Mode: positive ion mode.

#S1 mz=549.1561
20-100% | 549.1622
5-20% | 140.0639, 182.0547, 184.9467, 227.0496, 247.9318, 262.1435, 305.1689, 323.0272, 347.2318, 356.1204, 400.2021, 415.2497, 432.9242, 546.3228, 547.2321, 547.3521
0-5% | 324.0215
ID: Best ion formula, uncertain: C24H30NaO13+. A better scan would help confirm this. Retention 207 s.

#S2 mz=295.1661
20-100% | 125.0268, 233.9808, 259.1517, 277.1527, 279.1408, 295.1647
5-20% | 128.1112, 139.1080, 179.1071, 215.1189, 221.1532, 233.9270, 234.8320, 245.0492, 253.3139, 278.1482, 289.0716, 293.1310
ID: Best ion formula, uncertain: C15H23N2O4+. A better scan would help confirm this. Retention 210 s.

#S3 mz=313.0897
20-100% | 225.0741 [C9H14NaO5+ (C3H4O3 lost)], 313.0881 [precursor]
5-20% | 179.0271, 226.0733, 253.0676 [C10H14NaO6+ (C2H4O2 lost)], 271.0776 [C10H16NaO7+ (C2H2O lost)]
0-5% | 98.1038, 113.1327, 149.0212, 153.1305, 160.9322, 161.8605, 175.1416, 179.0795, 196.0930, 197.2306, 205.1241, 225.9245, 251.1355, 271.9665, 272.0950, 275.1669, 279.1361, 294.2336, 302.2005
ID: Best ion formula, uncertain: C12H18NaO8+. A better scan would help confirm this. Estimated probability 0.78. Retention 214 s.

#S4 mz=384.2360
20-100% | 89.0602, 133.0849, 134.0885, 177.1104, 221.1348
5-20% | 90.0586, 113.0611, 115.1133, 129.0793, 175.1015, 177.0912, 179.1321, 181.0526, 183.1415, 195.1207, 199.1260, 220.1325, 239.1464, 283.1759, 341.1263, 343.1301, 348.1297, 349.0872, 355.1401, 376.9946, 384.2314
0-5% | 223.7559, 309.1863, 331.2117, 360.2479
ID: Best ion formula, uncertain: C20H34NO6+. A better scan would help confirm this. Retention 202 s.

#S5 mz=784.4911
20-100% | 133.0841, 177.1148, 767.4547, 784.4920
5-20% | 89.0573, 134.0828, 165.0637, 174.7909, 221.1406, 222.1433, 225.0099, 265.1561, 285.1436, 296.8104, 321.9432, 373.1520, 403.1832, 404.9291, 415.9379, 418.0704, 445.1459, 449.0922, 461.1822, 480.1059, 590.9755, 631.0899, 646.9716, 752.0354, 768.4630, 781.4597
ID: Best ion formula, uncertain: C34H74NO18+. Retention 201 s.

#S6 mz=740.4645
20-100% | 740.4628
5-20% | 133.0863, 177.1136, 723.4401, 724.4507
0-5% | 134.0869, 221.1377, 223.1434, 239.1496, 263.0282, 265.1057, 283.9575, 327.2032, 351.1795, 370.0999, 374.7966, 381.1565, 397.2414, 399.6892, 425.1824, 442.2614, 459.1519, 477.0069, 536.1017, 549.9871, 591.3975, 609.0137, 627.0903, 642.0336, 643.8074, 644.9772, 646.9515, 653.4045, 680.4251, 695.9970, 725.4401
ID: Best ion formula, uncertain: C32H70NO17+. A better scan would help confirm this. Retention 198 s.

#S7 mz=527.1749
20-100% | 181.0494 [C9H9O4+]
5-20% | 182.0537, 185.0816 [C9H13O4+], 199.0571, 343.1071, 359.2436
0-5% | 123.0445, 127.0324, 163.0716, 173.0147, 176.9902, 186.0817, 224.9137, 228.0940, 243.0732, 253.1149, 263.0832, 289.0433, 293.0955, 300.1170, 301.0908, 325.0781 [C11H17O11+], 345.1842, 349.1898, 362.0190, 375.2007, 405.0909, 407.1493, 409.1756, 410.8267, 419.1396, 444.7413, 469.2448, 507.2348, 525.1881
ID: Likely formula C24H30O13 ([M+H]+, ion C24H31O13+). Estimated probability 0.86. Retention 206 s.
Structure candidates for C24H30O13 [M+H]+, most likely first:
- COc1cc(C(=O)OCC2OC(Oc3cc(OC)c(OC)c(OC)c3)C(O)C(O)C2O)cc(OC)c1O, p=0.21
- something else, p=0.79

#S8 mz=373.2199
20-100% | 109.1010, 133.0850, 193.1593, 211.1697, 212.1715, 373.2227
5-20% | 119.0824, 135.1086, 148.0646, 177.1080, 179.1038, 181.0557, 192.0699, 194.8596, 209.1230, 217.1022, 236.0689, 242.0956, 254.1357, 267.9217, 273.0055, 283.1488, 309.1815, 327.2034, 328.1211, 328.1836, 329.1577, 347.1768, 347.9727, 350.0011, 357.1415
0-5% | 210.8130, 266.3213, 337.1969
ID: Composition C19H33O7+; not identified further. A better scan would help confirm this. Some main peaks are unassigned, so the spectrum may be mixed. Retention 197 s.

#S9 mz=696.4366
20-100% | 359.1327 [C16H23O9+], 360.1314 [C15H22NO9+], 679.4131 [C30H63O16+ (NH3 lost)], 696.4351 [precursor]
5-20% | 133.0860 [C6H13O3+], 680.4189
0-5% | 87.0411, 89.0576, 177.1107, 209.0803 [C11H13O4+], 219.0210, 219.1135, 243.9397, 271.0677, 271.0902, 309.1771, 314.1196, 320.1045, 327.1310, 338.1321, 361.1497 [C16H25O9+], 362.1410, 375.1038, 405.1508, 415.2646, 418.1468, 423.0673, 441.1439, 455.0258, 551.1828, 570.9246, 585.1140, 623.0184, 634.2101, 636.1879, 645.1752
ID: Best ion formula, uncertain: C30H66NO16+. A better scan would help confirm this. Estimated probability 0.78. Retention 194 s.

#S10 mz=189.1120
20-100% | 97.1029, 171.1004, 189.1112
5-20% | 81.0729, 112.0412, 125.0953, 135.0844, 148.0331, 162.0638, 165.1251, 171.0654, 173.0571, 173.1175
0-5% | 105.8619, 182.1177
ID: Composition C9H17O4+; not identified further. A better scan would help confirm this. Retention 196 s.

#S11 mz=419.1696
20-100% | 173.0605 [C11H9O2+], 205.0858 [C12H13O3+], 217.0841, 235.0988, 265.1071 [C14H17O5+], 303.1038 [C20H15O3+], 401.1624 [C22H25O7+ (H2O lost)]
5-20% | 134.0316, 167.0689, 168.0744, 174.0605, 175.0405 [C10H7O3+], 175.0715, 185.0449 [C8H9O5+], 203.0688 [C12H11O3+], 206.0911, 209.0800 [C11H13O4+], 218.0873, 220.1032, 239.1308, 247.0948 [C14H15O4+], 257.0783, 266.1089, 330.1063, 337.2144, 339.1189, 341.1020 [C19H17O6+ (C3H10O2 lost)], 349.1907, 353.1223 [C17H21O8+ (C5H6 lost)], 373.1663 [C21H25O6+ (CH2O2 lost)], 375.1016, 382.2535, 393.1011, 402.1615, 403.1416 [C21H23O8+ (CH4 lost)], 417.2615
ID: [M+H]+ of C22H26O8; best candidate, uncertain: syringaresinol, COc1cc(C2OCC3C(c4cc(OC)c(O)c(OC)c4)OCC23)cc(OC)c1O. Class: Furanoid lignans. Estimated probability 0.58. Retention 194 s.
Structure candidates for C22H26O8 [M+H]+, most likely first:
- syringaresinol, COc1cc(C2OCC3C(c4cc(OC)c(O)c(OC)c4)OCC23)cc(OC)c1O, p=0.58
- something else, p=0.42

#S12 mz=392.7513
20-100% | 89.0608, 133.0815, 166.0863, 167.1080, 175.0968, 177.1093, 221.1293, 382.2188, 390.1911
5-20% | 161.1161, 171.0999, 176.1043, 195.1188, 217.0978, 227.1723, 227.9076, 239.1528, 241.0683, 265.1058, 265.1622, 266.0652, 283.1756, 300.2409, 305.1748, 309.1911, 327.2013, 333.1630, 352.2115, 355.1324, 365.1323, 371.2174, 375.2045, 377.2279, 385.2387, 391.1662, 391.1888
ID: Low-mass fragments fit 167.1080 C10H15O2+, 89.0608 C4H9O2+. Retention 201 s.

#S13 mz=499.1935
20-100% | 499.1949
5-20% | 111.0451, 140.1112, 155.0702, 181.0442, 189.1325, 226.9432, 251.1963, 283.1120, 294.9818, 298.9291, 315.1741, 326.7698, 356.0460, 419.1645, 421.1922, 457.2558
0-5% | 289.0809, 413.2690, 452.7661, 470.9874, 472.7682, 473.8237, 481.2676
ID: Best ion formula, uncertain: C25H32NaO9+. This ion alone may not settle the call. Retention 204 s.

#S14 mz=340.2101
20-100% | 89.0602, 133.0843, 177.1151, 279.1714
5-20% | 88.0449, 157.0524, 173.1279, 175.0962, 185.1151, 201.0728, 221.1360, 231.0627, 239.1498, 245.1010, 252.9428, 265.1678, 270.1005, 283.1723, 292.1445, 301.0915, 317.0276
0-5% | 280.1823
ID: Best ion formula, uncertain: C16H31NNaO5+. This ion alone may not settle the call. Retention 195 s.

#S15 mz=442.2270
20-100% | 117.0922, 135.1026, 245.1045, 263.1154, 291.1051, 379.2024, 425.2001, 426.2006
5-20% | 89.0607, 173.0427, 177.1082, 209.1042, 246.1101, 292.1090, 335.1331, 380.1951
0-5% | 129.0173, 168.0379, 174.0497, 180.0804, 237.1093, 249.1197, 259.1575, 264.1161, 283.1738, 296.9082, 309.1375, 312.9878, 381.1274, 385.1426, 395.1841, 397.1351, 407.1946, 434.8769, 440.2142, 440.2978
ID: Neutral losses: NH3 to 425.2001. Low-mass fragments fit 117.0922 C6H13O2+, 89.0607 C4H9O2+. Retention 207 s.

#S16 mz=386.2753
20-100% | 107.0727, 175.1351 [C12H17N+•], 177.1135 [C8H17O4+], 369.2509 [C17H37O8+ (NH3 lost)], 386.2771 [precursor]
5-20% | 159.1210, 178.1117, 201.0790, 211.1200 [C11H17NO3+•], 219.1574, 222.1360, 227.2033, 241.0940, 253.1006, 263.1949, 282.2119, 301.0760, 310.9121, 326.9765, 332.9731, 340.9239, 341.4047, 342.0431, 351.1852, 357.1459, 368.9843, 369.1290, 370.2505
ID: Best ion formula, uncertain: C17H40NO8+. This ion alone may not settle the call. Estimated probability 0.60. Retention 205 s.

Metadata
Source: Homo sapiens
Mass spectrometer: maXis
Study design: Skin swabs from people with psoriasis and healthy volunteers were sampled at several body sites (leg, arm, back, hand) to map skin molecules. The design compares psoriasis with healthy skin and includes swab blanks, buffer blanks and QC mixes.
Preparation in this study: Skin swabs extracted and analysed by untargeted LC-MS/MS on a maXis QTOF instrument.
Sample metadata: material: skin swab; clinical group: psoriasis
Study: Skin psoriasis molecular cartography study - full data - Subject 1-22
